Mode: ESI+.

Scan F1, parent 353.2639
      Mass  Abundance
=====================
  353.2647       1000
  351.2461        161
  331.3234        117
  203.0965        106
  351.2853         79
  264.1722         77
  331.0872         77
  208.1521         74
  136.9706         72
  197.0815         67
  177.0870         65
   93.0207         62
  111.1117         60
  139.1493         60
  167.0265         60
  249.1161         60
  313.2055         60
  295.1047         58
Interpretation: Tentative composition C19H38NaO4+. Another ion of the same compound would help confirm this. RT 580 s.

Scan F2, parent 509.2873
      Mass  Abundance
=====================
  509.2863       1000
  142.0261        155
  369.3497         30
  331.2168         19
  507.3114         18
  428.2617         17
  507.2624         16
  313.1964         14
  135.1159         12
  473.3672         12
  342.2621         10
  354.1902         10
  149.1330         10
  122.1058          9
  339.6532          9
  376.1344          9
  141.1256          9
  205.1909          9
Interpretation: Tentative composition C29H42NaO6+. Another ion of the same compound would help confirm this. RT 580 s.

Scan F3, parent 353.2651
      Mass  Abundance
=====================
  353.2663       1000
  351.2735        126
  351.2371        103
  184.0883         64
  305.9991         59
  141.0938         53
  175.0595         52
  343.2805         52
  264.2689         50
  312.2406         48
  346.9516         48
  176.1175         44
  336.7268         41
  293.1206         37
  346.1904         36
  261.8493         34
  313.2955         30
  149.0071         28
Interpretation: Composition C19H38NaO4+; not identified further. Another ion of the same compound would help confirm this. RT 581 s.

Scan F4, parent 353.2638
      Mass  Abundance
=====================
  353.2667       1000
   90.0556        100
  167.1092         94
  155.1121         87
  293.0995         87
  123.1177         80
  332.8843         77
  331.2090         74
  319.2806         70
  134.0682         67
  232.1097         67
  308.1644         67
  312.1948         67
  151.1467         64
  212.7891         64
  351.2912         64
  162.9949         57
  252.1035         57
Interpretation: Tentative composition C19H38NaO4+. Another ion of the same compound would help confirm this. RT 582 s.

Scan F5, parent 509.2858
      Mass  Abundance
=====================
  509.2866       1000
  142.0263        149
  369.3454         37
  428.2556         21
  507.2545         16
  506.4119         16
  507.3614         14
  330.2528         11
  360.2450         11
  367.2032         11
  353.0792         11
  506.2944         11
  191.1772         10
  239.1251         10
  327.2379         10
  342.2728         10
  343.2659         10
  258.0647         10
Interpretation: Tentative composition C29H42NaO6+. Another ion of the same compound would help confirm this. RT 583 s.

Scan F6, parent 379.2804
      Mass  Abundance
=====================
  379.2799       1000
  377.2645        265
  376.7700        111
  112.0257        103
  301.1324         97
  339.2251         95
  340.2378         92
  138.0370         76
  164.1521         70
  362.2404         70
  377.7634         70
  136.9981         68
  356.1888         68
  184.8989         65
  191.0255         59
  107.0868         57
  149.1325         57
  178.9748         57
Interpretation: Composition C21H40NaO4+; not identified further. This scan alone may not settle the call. RT 584 s.

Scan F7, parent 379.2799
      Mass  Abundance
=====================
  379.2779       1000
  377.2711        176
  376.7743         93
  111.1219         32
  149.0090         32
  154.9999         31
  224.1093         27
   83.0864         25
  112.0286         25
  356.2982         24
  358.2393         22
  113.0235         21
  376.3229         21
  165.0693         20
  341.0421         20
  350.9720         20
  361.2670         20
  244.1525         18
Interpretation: Losses from the precursor: H2O to 361.2670. Composition C21H40NaO4+; not identified further. This scan alone may not settle the call. RT 585 s.

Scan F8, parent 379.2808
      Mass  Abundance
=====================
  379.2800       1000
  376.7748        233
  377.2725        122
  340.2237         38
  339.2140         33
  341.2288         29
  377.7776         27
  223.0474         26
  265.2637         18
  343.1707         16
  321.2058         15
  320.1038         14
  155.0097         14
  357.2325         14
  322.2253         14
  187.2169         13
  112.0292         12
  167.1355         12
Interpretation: Tentative composition C21H40NaO4+. RT 587 s.

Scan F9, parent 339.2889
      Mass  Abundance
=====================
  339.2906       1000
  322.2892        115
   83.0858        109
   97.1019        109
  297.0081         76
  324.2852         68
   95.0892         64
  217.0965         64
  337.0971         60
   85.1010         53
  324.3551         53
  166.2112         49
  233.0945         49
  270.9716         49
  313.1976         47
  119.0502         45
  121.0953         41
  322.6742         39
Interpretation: Composition C21H39O3+; not identified further. This scan alone may not settle the call. RT 588 s.

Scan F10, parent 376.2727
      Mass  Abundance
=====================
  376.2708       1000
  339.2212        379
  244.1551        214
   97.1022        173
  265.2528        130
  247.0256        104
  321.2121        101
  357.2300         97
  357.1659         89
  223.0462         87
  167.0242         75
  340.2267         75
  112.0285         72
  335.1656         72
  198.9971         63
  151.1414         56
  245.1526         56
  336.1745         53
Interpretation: Low-mass fragments fit 97.1022 C7H13+. No formula scored well. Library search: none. RT 592 s.

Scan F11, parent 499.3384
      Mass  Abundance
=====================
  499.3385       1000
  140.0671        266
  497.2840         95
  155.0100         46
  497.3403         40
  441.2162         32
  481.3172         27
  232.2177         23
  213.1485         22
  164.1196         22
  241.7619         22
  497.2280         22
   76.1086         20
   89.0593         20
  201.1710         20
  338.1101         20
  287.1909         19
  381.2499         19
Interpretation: Tentative composition C24H52O8P+. This scan alone may not settle the call. RT 594 s.

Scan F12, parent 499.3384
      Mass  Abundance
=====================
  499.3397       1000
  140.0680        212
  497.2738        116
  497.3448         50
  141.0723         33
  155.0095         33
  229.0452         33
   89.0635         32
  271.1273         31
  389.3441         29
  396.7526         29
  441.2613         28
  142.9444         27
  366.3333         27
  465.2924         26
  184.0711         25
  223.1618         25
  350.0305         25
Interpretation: Tentative composition C24H52O8P+. This scan alone may not settle the call. RT 595 s.

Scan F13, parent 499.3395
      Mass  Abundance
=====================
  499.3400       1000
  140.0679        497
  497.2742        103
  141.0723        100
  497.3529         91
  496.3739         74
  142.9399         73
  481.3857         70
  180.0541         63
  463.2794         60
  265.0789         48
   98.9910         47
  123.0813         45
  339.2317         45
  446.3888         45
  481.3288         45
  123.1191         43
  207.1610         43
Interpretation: Tentative composition C24H52O8P+. This scan alone may not settle the call. RT 596 s.

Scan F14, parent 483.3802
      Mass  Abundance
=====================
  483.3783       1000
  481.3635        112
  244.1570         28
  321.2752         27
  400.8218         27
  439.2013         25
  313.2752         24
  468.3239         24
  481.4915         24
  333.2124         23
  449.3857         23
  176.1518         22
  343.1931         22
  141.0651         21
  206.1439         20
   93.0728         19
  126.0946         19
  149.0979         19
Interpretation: Composition C30H52NaO3+; not identified further. This scan alone may not settle the call. RT 598 s.

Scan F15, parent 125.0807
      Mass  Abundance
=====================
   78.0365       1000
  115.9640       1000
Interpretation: Tentative composition C5H9N4+. This scan alone may not settle the call. RT 598 s.

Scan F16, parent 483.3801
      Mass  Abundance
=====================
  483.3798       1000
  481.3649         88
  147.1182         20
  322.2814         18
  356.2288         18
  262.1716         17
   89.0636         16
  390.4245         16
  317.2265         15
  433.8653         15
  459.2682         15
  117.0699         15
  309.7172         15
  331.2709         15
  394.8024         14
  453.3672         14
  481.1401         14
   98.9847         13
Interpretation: Losses from the precursor: CH2O to 453.3672. Composition C30H52NaO3+; not identified further. This scan alone may not settle the call. RT 599 s.

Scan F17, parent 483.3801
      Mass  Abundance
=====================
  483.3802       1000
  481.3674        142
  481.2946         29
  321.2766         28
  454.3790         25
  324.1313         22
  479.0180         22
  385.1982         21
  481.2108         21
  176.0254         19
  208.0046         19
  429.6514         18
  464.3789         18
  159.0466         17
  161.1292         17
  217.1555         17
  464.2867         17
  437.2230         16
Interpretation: Composition C30H52NaO3+; not identified further. This scan alone may not settle the call. RT 600 s.

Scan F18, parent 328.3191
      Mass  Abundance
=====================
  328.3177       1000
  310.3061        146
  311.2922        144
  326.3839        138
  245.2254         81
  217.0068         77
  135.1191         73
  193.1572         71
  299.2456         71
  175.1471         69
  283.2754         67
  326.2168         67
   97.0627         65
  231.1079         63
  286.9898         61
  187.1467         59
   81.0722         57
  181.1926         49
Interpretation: Losses from the precursor: NH3 to 311.2922, H2O to 310.3061. Tentative composition C20H42NO2+. RT 601 s.

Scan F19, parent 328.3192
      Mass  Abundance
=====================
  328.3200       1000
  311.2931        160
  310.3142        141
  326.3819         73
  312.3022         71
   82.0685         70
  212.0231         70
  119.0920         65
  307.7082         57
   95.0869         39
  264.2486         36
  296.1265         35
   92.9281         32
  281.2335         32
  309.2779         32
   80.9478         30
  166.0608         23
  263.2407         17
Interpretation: Losses from the precursor: NH3 to 311.2931. Composition C20H42NO2+; not identified further. RT 602 s.

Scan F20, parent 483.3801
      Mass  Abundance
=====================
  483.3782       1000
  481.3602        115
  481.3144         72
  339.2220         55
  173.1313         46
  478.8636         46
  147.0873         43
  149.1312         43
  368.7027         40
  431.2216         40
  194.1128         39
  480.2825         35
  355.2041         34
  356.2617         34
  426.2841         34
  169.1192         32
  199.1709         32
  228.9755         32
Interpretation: Tentative composition C30H52NaO3+. This scan alone may not settle the call. RT 603 s.

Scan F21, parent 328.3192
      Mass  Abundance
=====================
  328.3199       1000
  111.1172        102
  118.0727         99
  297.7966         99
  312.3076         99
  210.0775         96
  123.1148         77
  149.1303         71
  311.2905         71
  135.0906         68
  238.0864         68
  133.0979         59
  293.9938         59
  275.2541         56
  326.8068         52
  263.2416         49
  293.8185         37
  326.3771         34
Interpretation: Losses from the precursor: NH3 to 311.2905. Tentative composition C20H42NO2+. This scan alone may not settle the call. RT 603 s.

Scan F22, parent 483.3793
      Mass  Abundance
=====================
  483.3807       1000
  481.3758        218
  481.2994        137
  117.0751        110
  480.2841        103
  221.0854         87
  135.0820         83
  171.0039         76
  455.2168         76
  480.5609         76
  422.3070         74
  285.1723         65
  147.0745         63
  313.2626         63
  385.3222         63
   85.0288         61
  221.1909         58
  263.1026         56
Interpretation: Tentative composition C30H52NaO3+. This scan alone may not settle the call. RT 605 s.

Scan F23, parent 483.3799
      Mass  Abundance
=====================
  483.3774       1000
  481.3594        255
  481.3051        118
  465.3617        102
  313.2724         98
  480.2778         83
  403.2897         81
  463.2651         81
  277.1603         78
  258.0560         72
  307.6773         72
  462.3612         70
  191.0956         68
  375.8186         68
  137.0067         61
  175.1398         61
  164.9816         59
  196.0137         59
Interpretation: Tentative composition C30H52NaO3+. This scan alone may not settle the call. RT 606 s.

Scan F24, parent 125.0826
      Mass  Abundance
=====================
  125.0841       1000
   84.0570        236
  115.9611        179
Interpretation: Tentative composition C5H9N4+. This scan alone may not settle the call. RT 608 s.

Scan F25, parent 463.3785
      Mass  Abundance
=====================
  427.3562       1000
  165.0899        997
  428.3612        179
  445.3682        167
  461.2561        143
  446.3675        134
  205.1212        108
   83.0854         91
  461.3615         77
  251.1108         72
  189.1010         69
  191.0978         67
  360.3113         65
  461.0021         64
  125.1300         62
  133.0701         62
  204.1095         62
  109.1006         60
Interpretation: Losses from the precursor: H2O to 445.3682, 2 H2O to 427.3562. Tentative composition C29H51O4+. RT 608 s.

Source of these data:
Species: Mus musculus
Acquired on: maXis
Time: 6 months
Strain: C57Bl/6
Treatment: high-fat diet
Antibiotics: none
Health: T1d, NASH driven HCC
Method: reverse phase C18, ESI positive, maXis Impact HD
Material: feces
Extract: ethanol-water (9:1)
Title: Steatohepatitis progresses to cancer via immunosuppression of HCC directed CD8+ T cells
